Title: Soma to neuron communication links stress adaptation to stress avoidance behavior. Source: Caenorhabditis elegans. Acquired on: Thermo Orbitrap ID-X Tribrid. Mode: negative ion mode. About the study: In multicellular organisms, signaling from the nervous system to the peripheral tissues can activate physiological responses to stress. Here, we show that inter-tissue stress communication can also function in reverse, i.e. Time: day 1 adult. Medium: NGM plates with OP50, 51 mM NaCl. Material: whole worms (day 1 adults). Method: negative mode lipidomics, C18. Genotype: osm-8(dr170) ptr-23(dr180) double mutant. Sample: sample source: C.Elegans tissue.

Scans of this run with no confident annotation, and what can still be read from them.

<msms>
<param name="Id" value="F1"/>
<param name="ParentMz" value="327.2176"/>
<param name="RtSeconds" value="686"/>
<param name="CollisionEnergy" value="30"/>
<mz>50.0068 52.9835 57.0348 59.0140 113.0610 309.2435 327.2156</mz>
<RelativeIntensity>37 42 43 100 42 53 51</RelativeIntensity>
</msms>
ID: Ion formula probably C18H31O5-. This scan alone may not settle the call. Confidence 0.88. The spectrum may be mixed.
Peaks: 57.0348 = C3H5O-; 59.0140 = C2H3O2-; 113.0610 = C6H9O2-; 327.2156 = C18H31O5- (precursor)

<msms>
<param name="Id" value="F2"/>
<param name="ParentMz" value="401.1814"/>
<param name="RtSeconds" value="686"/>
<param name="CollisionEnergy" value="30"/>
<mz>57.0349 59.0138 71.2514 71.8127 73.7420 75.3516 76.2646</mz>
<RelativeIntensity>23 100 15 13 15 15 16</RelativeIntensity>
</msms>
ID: Ion formula C19H29O9-; adduct and structure open. Confidence 0.96. The spectrum may be mixed.
Peaks: 57.0349 = C3H5O-; 59.0138 = C2H3O2-

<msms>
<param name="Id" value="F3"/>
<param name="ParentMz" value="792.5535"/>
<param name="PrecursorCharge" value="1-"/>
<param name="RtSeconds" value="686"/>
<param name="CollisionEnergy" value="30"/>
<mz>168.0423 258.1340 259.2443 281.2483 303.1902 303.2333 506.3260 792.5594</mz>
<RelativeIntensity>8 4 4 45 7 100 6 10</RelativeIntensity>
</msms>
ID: C45H79NO8P-; most likely C45H80NO8P as [M-H]-. No structure assigned. Class: Glycerophospholipids. Confidence 1.00.
Peaks: 168.0423 = C4H11NO4P-; 281.2483 = C18H33O2-; 303.2333 = C20H31O2-; 506.3260 = C25H49NO7P-; 792.5594 = C45H79NO8P- (precursor)
Chance of each structure for C45H80NO8P [M-H]-: PE-NMe2(18:1(9Z)/20:4(5Z,8Z,11Z,14Z)), CCCCCC=CCC=CCC=CCC=CCCCC(=O)OC(COC(=O)CCCCCCCC=CCCCCCCCC)COP(=O)(O)OCCN(C)C: 24%; PE-NMe2(20:4(5Z,8Z,11Z,14Z)/18:1(9Z)), CCCCCC=CCC=CCC=CCC=CCCCC(=O)OCC(COP(=O)(O)OCCN(C)C)OC(=O)CCCCCCCC=CCCCCCCCC: 14%; none of these: 62%

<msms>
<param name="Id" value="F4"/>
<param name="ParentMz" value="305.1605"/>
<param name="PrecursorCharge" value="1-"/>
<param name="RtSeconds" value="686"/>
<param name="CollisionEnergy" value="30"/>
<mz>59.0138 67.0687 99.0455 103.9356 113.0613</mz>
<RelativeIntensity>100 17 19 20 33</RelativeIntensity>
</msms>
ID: Ion formula probably C14H25O7-. Confidence 0.90.
Peaks: 59.0138 = C2H3O2-; 99.0455 = C5H7O2-; 113.0613 = C6H9O2-

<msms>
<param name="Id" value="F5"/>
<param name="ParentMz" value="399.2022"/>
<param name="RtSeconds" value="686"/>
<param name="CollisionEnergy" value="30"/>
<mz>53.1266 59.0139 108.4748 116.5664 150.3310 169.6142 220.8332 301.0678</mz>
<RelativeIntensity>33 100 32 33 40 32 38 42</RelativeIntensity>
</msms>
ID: Ion formula probably C20H31O8-. Much of the strong signal is not assigned to this ion. The spectrum may be mixed.

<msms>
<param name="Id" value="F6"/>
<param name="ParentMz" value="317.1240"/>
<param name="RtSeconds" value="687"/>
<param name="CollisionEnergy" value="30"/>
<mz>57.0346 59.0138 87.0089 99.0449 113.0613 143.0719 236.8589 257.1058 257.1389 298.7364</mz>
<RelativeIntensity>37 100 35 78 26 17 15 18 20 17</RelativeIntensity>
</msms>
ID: Ion formula probably C14H21O8-. Confidence 0.57. The spectrum may be mixed.
Peaks: 57.0346 = C3H5O-; 59.0138 = C2H3O2-; 87.0089 = C3H3O3-; 99.0449 = C5H7O2-; 113.0613 = C6H9O2-; 143.0719 = C7H11O3-

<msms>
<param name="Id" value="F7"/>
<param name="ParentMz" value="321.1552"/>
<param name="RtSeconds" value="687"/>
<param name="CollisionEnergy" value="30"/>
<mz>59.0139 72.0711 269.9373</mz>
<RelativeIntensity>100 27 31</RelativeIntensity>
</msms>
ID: Ion formula probably C14H25O8-. Confidence 0.89.
Peaks: 59.0139 = C2H3O2-

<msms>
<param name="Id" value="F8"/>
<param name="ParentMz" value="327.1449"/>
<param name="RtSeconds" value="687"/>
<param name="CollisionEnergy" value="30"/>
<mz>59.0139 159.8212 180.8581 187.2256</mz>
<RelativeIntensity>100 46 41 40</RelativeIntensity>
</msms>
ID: Ion formula probably C16H23O7-. This scan alone may not settle the call. The spectrum may be mixed.

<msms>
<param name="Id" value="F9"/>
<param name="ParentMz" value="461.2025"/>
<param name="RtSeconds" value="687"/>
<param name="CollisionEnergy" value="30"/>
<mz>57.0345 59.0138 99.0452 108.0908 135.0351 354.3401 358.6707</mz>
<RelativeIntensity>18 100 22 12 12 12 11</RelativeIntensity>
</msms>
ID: Ion formula probably C21H33O11-. Confidence 0.73. The spectrum may be mixed.
Peaks: 57.0345 = C3H5O-; 59.0138 = C2H3O2-; 99.0452 = C5H7O2-

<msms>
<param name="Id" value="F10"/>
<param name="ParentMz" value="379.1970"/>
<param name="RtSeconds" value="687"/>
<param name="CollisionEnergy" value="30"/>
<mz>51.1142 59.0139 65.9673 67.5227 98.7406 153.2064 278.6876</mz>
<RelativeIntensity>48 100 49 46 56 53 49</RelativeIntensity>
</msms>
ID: Ion formula probably C17H31O9-. This scan alone may not settle the call. Much of the strong signal is not assigned to this ion.

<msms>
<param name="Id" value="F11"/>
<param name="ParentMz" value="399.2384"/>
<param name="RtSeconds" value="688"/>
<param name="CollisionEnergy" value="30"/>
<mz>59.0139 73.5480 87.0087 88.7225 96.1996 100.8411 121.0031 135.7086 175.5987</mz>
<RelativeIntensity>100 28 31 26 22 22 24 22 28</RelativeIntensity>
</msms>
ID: Ion formula C21H35O7-; adduct and structure open. Much of the strong signal is not assigned to this ion. The spectrum may be mixed.

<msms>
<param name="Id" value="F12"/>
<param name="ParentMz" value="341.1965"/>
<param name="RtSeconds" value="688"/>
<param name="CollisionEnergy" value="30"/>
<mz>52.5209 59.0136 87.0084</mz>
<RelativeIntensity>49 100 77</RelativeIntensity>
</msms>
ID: Ion formula C18H29O6-; adduct and structure open. Confidence 0.99. The spectrum may be mixed.
Peaks: 59.0136 = C2H3O2-; 87.0084 = C3H3O3-

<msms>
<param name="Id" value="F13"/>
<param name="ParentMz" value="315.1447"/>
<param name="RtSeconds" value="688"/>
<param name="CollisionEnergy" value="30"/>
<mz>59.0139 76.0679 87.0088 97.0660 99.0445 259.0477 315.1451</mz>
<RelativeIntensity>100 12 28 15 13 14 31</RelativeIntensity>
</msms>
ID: Ion formula probably C15H23O7-. Confidence 0.79.
Peaks: 59.0139 = C2H3O2-; 87.0088 = C3H3O3-; 97.0660 = C6H9O-; 99.0445 = C5H7O2-; 315.1451 = C15H23O7- (precursor)

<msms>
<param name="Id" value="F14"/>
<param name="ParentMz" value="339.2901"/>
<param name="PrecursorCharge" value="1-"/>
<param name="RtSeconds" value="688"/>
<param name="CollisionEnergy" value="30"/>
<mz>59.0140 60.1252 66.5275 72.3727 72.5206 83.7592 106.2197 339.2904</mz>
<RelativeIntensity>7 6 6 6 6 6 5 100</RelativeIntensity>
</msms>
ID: Ion formula probably C21H39O3-. This scan alone may not settle the call. The spectrum may be mixed.

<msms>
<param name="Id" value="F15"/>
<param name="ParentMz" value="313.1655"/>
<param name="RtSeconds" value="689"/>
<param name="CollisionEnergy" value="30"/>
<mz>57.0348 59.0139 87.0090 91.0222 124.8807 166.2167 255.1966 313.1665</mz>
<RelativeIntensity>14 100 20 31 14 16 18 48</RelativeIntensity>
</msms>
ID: Ion formula probably C16H25O6-. This scan alone may not settle the call. Confidence 0.86. The spectrum may be mixed.
Peaks: 57.0348 = C3H5O-; 59.0139 = C2H3O2-; 87.0090 = C3H3O3-; 313.1665 = C16H25O6- (precursor)

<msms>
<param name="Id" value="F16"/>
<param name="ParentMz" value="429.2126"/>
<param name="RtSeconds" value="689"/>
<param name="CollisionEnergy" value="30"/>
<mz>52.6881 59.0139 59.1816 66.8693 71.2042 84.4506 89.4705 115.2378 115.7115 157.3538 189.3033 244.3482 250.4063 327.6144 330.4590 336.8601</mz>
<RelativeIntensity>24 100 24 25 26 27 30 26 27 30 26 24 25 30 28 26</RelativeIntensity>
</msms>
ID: Ion formula C21H33O9-; adduct and structure open. This scan alone may not settle the call. Much of the strong signal is not assigned to this ion. The spectrum may be mixed.
